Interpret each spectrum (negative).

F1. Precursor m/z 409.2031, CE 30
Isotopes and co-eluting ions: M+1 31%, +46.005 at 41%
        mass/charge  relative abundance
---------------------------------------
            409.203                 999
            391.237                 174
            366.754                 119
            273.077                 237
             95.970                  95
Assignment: Ion formula probably C25H29O5-. Retention 5.1 min.

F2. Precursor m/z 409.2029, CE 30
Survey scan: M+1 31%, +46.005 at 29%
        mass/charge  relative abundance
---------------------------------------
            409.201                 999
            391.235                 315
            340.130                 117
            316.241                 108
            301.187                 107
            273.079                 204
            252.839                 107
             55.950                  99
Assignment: Ion formula probably C25H29O5-. A better scan would help confirm this. Retention 5.2 min.

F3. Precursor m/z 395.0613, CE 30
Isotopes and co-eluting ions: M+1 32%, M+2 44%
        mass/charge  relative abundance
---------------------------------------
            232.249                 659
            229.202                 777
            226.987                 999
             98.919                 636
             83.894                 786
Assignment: Reads as inorganic or metal-containing ion. (p = 0.65). Retention 5.2 min.

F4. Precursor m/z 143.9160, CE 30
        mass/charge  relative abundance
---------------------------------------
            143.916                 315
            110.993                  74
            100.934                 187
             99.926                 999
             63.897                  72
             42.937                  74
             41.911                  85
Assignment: Reads as inorganic or metal-containing ion. (p = 0.65). Retention 5.2 min.

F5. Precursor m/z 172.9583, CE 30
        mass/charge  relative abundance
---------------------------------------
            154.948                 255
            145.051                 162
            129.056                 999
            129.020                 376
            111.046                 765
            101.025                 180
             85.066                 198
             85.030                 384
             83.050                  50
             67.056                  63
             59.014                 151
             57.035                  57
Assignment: No confident formula. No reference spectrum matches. The spectrum may be mixed. Retention 5.1 min.

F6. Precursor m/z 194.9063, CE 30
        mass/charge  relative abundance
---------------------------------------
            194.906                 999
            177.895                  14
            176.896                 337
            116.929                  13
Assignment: Reads as inorganic or metal-containing ion. (p = 0.80). Retention 5.1 min.

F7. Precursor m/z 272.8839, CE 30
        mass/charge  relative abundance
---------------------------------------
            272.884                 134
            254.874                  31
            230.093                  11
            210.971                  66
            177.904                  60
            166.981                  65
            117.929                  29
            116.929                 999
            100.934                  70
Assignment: Reads as inorganic or metal-containing ion. (p = 0.80) The spectrum may be mixed. Retention 5.1 min.

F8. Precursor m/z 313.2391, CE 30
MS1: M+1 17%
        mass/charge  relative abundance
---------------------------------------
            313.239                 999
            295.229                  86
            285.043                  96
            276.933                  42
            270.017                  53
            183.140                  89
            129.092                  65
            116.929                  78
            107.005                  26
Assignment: Losses from the precursor: H2O to 295.229. Assigned ions: 295.229 C18H31O3-, 183.140 C11H19O2-, 129.092 C7H13O2-. Composition C18H33O4-; not identified further. Retention 5.1 min.

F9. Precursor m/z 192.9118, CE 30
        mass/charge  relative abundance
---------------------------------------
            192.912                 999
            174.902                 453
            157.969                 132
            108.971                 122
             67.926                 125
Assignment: Reads as inorganic or metal-containing ion. (p = 0.65). Retention 5.2 min.

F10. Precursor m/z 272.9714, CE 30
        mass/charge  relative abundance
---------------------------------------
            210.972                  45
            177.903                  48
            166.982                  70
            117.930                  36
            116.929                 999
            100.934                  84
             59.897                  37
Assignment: Reads as inorganic or metal-containing ion. (p = 0.80). Retention 5.2 min.

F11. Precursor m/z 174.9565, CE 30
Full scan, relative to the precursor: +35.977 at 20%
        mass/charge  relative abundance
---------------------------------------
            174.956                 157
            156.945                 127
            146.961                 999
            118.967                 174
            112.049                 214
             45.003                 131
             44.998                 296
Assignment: Losses from the precursor: H2O to 156.945, CO to 146.961. No confident formula. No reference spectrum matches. Retention 5.2 min.

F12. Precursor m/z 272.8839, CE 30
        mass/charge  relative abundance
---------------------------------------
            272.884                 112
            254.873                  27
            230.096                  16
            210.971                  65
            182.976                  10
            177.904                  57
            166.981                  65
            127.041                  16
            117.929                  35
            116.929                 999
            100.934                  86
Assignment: Reads as inorganic or metal-containing ion. (p = 0.80) The spectrum may be mixed. Retention 5.2 min.

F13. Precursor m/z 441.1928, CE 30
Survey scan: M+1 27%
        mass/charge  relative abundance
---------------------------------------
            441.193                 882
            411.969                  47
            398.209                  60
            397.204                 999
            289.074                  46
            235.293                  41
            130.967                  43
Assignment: Losses from the precursor: CO2 to 397.204. Ion formula probably C25H29O7-. A better scan would help confirm this. (p = 0.89). Retention 5.1 min.

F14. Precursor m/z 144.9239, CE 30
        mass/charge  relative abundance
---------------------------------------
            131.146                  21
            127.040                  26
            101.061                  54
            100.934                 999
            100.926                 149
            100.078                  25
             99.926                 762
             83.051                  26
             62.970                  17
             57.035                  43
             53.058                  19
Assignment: Reads as inorganic or metal-containing ion. (p = 0.80). Retention 5.2 min.

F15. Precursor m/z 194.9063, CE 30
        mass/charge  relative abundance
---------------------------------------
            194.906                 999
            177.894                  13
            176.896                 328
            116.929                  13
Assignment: Reads as inorganic or metal-containing ion. (p = 0.80). Retention 5.2 min.

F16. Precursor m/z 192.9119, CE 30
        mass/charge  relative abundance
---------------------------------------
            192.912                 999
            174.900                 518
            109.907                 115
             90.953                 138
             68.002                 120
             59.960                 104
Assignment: Reads as inorganic or metal-containing ion. (p = 0.65). Retention 5.1 min.

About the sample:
MS platform: Thermo Orbitrap Exploris 120
Run details: treatment: thermophilic isolate inoculated, 55 C for 48 hours; strain: isolate CR2; method: negative ion mode; group: thermophile; material: sterilized milk culture; chromatography: Reversed phase; ACQUITY UPLC HSS T3 (150 x 2.1mm,1.8um)
Title: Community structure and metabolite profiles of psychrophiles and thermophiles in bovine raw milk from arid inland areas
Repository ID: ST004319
